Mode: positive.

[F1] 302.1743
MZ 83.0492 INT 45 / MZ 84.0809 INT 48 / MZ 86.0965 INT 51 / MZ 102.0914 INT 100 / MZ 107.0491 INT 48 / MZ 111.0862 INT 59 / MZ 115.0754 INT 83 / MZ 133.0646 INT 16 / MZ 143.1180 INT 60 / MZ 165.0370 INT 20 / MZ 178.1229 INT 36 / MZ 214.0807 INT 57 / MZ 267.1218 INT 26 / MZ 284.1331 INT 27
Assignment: Small ions: 143.1180 C7H15N2O+, 115.0754 C6H11O2+, 107.0491 C7H7O+, 102.0914 C5H12NO+, 86.0965 C5H12N+, 84.0809 C5H10N+, 83.0492 C5H7O+. Possible markers: 86.0965 (leucine or isoleucine immonium), 84.0809 (lysine or pipecolate immonium). Eluted at 259 s.

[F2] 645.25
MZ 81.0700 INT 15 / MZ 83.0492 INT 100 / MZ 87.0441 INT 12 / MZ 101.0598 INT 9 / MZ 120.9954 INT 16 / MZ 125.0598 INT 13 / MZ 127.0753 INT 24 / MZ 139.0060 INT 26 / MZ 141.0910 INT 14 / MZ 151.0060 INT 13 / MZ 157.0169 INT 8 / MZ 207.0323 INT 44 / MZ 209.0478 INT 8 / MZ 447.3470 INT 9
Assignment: Small ions: 141.0910 C8H13O2+, 127.0753 C7H11O2+, 125.0598 C7H9O2+, 101.0598 C5H9O2+, 87.0441 C4H7O2+, 83.0492 C5H7O+, 81.0700 C6H9+. Eluted at 225 s.

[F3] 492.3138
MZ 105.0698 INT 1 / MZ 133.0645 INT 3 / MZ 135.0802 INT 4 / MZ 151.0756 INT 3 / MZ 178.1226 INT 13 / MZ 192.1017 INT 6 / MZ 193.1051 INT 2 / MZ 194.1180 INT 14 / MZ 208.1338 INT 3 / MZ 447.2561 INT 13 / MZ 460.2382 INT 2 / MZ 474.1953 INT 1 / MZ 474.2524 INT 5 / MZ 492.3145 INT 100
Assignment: Small ions: 105.0698 C8H9+. Eluted at 250 s.

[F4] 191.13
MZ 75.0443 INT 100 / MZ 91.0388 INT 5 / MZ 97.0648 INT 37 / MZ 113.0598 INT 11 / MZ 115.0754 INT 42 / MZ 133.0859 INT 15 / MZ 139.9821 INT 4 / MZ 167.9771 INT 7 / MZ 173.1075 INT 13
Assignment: Not annotated. Eluted at 226 s.

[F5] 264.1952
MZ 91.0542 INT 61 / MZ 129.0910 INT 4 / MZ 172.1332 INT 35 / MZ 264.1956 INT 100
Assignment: Small ions: 129.0910 C7H13O2+, 91.0542 C7H7+. Possible markers: 91.0542 (benzyl or tropylium). Eluted at 286 s.

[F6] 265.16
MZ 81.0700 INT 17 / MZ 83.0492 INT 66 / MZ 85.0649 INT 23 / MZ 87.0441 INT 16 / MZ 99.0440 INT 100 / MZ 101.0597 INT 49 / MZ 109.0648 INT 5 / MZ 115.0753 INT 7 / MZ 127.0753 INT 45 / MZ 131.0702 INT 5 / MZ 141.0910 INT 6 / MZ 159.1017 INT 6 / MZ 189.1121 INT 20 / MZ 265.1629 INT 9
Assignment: Small ions: 159.1017 C8H15O3+, 109.0648 C7H9O+, 101.0597 C5H9O2+, 87.0441 C4H7O2+, 85.0649 C5H9O+, 83.0492 C5H7O+, 81.0700 C6H9+. Eluted at 248 s.

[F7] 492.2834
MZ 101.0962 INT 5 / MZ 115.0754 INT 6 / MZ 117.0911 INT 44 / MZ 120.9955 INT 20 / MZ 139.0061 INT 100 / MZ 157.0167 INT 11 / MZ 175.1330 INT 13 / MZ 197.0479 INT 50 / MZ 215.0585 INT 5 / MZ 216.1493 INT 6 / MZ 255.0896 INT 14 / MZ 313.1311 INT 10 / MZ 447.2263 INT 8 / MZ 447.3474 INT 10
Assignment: Small ions: 117.0911 C6H13O2+, 115.0754 C6H11O2+. Eluted at 292 s.

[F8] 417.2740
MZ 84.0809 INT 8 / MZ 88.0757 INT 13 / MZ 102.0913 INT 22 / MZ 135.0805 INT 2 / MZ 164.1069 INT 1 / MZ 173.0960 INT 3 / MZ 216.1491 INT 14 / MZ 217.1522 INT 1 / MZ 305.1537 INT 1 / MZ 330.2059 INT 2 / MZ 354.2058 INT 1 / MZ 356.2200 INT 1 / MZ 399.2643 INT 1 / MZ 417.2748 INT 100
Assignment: Small ions: 135.0805 C9H11O+, 102.0913 C5H12NO+, 88.0757 C4H10NO+, 84.0809 C5H10N+. Possible markers: 84.0809 (lysine or pipecolate immonium). Eluted at 280 s.

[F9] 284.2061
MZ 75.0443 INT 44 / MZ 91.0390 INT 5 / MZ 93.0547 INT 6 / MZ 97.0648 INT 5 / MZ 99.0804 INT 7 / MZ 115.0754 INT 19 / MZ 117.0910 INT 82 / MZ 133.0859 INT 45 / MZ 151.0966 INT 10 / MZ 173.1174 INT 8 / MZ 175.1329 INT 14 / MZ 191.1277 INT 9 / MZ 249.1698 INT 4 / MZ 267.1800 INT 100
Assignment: Small ions: 99.0804 C6H11O+, 97.0648 C6H9O+, 93.0547 C3H9O3+, 75.0443 C3H7O2+. Eluted at 226 s.

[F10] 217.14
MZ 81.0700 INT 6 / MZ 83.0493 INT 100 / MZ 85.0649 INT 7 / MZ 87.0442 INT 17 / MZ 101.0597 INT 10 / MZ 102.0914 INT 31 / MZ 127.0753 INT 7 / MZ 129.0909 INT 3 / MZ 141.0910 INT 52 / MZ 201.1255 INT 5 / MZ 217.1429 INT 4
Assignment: Unknown. Eluted at 239 s.

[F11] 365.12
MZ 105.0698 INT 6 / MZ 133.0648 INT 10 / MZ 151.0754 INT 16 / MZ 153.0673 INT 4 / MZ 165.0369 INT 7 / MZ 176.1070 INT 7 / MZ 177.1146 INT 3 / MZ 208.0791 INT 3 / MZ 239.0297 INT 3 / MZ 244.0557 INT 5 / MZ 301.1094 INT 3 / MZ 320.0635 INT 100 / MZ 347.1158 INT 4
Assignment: Reads as calcium adduct ion (CaC16H25N2O3S+). A better scan would help confirm this. (p = 0.69). Eluted at 224 s.

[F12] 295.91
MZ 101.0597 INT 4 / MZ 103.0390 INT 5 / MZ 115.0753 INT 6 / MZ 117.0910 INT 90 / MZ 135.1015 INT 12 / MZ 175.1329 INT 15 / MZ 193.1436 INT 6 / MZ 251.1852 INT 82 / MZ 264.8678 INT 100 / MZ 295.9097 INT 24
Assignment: Unassigned. Eluted at 268 s.

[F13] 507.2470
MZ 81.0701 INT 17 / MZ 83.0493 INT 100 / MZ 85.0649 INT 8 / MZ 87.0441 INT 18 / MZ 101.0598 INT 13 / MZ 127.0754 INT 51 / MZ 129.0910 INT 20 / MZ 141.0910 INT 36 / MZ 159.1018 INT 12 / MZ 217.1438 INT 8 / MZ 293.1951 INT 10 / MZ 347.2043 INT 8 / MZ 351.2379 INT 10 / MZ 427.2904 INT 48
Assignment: Small ions: 159.1018 C8H15O3+, 141.0910 C8H13O2+, 129.0910 C7H13O2+, 127.0754 C7H11O2+, 101.0598 C5H9O2+, 87.0441 C4H7O2+, 85.0649 C5H9O+, 83.0493 C5H7O+, 81.0701 C6H9+. Eluted at 297 s.

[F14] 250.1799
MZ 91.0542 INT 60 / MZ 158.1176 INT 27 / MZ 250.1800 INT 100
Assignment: Small ions: 158.1176 C8H16NO2+, 91.0542 C7H7+. Possible markers: 91.0542 (benzyl or tropylium). Eluted at 221 s.

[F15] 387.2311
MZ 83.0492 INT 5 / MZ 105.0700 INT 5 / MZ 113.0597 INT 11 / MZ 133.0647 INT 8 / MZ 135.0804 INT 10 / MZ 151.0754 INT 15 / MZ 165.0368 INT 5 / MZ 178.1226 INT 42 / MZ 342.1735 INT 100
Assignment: Small ions: 105.0700 C8H9+. Eluted at 252 s.

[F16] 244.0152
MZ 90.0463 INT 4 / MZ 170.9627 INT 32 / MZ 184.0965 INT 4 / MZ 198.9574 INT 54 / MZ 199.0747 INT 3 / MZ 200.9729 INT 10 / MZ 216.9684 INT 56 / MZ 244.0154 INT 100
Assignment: Reads as inorganic or metal-containing ion. (p = 0.80). Eluted at 262 s.

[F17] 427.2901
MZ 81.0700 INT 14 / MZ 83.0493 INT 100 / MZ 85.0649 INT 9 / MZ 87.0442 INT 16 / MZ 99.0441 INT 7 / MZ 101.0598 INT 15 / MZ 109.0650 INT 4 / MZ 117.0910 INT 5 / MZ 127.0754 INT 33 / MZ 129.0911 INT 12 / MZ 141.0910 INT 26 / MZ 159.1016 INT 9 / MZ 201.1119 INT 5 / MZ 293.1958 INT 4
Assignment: Small ions: 159.1016 C8H15O3+, 141.0910 C8H13O2+, 129.0911 C7H13O2+, 127.0754 C7H11O2+, 101.0598 C5H9O2+, 99.0441 C5H7O2+, 87.0442 C4H7O2+, 85.0649 C5H9O+, 83.0493 C5H7O+, 81.0700 C6H9+. Eluted at 297 s.

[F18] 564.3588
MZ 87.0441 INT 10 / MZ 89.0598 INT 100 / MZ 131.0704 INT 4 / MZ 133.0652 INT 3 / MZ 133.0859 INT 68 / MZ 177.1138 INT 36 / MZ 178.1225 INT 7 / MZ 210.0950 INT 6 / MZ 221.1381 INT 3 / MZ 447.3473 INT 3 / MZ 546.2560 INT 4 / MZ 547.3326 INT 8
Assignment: Small ions: 133.0859 C6H13O3+, 89.0598 C4H9O2+, 87.0441 C4H7O2+. Possible markers: 133.0859 (polyethylene glycol unit), 89.0598 (polyethylene glycol unit). Eluted at 270 s.

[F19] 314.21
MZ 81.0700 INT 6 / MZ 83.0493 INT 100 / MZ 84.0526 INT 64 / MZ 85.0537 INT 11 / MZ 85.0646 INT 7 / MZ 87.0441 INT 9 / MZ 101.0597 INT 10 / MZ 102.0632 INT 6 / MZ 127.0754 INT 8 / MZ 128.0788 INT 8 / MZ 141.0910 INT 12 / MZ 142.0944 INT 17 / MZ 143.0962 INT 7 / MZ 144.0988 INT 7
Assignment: Small ions: 127.0754 C7H11O2+, 87.0441 C4H7O2+, 83.0493 C5H7O+, 81.0700 C6H9+. Eluted at 240 s.

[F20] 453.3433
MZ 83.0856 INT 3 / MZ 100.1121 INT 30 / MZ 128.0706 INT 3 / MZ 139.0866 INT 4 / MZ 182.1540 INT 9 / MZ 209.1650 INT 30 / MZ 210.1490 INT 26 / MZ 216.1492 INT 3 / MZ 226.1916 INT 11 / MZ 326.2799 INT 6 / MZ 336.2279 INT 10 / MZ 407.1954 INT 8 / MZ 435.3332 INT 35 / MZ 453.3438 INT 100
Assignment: Small ions: 128.0706 C6H10NO2+, 100.1121 C6H14N+, 83.0856 C6H11+. Eluted at 287 s.

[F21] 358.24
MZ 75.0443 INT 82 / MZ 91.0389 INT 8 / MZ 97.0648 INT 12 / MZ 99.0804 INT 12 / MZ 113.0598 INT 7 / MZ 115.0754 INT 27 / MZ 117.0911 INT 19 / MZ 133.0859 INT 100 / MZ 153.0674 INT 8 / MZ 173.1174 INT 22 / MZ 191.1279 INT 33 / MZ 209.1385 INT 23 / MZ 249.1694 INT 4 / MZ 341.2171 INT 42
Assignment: Small ions: 173.1174 C9H17O3+, 133.0859 C6H13O3+, 117.0911 C6H13O2+, 115.0754 C6H11O2+, 113.0598 C6H9O2+, 99.0804 C6H11O+, 97.0648 C6H9O+, 91.0389 C3H7O3+, 75.0443 C3H7O2+. Possible markers: 133.0859 (polyethylene glycol unit). Eluted at 224 s.

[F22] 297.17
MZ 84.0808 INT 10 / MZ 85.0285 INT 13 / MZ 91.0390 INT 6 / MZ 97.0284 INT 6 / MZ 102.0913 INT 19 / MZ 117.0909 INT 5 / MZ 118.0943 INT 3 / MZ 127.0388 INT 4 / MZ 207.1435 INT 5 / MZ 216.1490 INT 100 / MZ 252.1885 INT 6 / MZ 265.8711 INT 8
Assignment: Small ions: 91.0390 C3H7O3+, 85.0285 C4H5O2+, 84.0808 C5H10N+. Eluted at 267 s.

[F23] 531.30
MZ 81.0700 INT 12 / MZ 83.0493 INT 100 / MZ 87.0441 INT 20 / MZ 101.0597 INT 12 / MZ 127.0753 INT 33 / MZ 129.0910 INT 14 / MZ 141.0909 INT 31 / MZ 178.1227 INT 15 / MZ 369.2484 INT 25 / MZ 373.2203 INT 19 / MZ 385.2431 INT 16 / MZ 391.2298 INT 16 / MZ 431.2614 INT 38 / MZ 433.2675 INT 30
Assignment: Small ions: 101.0597 C5H9O2+, 87.0441 C4H7O2+, 83.0493 C5H7O+, 81.0700 C6H9+. Eluted at 254 s.

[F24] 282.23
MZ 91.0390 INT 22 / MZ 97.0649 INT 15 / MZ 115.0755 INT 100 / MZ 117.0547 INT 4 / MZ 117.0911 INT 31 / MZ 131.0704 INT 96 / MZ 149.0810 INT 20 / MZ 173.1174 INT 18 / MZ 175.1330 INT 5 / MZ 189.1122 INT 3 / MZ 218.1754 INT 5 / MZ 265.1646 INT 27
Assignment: Not annotated. Eluted at 303 s.

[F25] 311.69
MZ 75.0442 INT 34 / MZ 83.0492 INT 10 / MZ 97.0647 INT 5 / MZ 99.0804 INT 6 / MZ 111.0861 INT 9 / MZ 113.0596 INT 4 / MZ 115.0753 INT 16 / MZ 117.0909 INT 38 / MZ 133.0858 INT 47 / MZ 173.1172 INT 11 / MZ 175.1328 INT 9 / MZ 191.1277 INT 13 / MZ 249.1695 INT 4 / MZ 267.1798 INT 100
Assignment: Small ions: 83.0492 C5H7O+, 75.0442 C3H7O2+. Eluted at 227 s.

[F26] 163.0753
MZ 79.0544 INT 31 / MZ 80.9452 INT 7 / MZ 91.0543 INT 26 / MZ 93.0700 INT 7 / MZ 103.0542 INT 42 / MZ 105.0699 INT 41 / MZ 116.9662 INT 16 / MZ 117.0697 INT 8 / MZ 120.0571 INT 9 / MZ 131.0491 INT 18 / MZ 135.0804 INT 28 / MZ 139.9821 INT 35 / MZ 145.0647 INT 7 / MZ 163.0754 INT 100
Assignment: Small ions: 135.0804 C9H11O+, 117.0697 C9H9+, 105.0699 C8H9+, 103.0542 C8H7+, 93.0700 C7H9+, 91.0543 C7H7+, 79.0544 C6H7+. Possible markers: 91.0543 (benzyl or tropylium). Eluted at 232 s.

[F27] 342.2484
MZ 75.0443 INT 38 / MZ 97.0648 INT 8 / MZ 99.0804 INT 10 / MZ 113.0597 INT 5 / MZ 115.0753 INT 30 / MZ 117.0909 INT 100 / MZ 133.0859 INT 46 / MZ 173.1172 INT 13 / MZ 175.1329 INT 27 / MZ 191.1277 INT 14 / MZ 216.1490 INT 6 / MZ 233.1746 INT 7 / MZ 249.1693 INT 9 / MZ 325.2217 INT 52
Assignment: Small ions: 113.0597 C6H9O2+, 97.0648 C6H9O+, 75.0443 C3H7O2+. Eluted at 279 s.

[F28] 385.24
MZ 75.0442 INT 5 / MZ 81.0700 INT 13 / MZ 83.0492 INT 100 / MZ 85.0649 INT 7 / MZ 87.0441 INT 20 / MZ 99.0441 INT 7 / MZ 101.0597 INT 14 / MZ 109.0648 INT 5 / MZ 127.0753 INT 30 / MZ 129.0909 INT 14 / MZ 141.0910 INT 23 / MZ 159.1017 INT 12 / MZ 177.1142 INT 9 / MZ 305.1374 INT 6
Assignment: Small ions: 159.1017 C8H15O3+, 141.0910 C8H13O2+, 127.0753 C7H11O2+, 101.0597 C5H9O2+, 99.0441 C5H7O2+, 87.0441 C4H7O2+, 85.0649 C5H9O+, 83.0492 C5H7O+, 81.0700 C6H9+, 75.0442 C3H7O2+. Eluted at 227 s.

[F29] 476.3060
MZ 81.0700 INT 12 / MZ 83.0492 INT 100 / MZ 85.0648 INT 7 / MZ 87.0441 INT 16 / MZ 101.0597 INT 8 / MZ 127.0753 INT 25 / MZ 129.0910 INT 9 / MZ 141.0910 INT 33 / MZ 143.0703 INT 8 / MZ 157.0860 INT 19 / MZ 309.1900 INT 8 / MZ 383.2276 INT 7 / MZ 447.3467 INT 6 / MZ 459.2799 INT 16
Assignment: Small ions: 157.0860 C8H13O3+, 143.0703 C7H11O3+, 129.0910 C7H13O2+, 127.0753 C7H11O2+, 87.0441 C4H7O2+, 85.0648 C5H9O+, 83.0492 C5H7O+, 81.0700 C6H9+. Eluted at 241 s.

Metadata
Source given for the study: environmental samples
Instrument: Q Exactive
Preparation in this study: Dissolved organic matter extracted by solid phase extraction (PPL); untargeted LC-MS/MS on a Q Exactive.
Run details: setting: coral reef incubation experiment; extract: solid phase extraction PPL; material: coral reef dissolved organic matter (PPL extract)
Study: Coral reef DOM - REACTOME Hawaii 2017
Accession: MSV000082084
